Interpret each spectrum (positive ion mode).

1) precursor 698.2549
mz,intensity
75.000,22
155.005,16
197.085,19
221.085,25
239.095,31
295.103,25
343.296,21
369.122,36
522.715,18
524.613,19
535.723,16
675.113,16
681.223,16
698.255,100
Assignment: Reads as siloxane background ion. A better scan would help confirm this. Estimated probability 0.93. RT = 22.5 min CE 21.

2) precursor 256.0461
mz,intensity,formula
88.076,3,C4H10NO+
125.107,3,
194.009,59,C9H8NS2+ (loss of C2H6O2)
256.046,100,C11H14NO2S2+ precursor
Assignment: Ion formula C11H14NO2S2+; adduct and structure open. A better scan would help confirm this. Estimated probability 0.91. The spectrum may be mixed. RT = 22.5 min CE 21.

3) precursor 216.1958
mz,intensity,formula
123.023,9,
126.128,11,C8H16N+ (loss of C4H10O2)
140.144,11,C9H18N+ (loss of C3H8O2)
155.071,10,
184.170,67,C11H22NO+ (loss of CH4O)
198.185,95,C12H24NO+ (loss of H2O)
203.086,40,
216.196,100,C12H26NO2+ precursor
Assignment: Likely formula C12H25NO2 ([M+H]+, ion C12H26NO2+). Estimated probability 0.85. RT = 22.5 min CE 21.

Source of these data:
Sample origin: Homo sapiens; human cytomegalovirus
Instrument: Thermo Orbitrap Exploris 240
Strain: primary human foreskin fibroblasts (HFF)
Treatment: HCMV infection with vehicle (water)
Time: 72 hours post infection
Method: positive mode, reversed phase C18
Material: cultured primary fibroblast cells
Run details: dna synthesis inhibtor: H20 Time
Data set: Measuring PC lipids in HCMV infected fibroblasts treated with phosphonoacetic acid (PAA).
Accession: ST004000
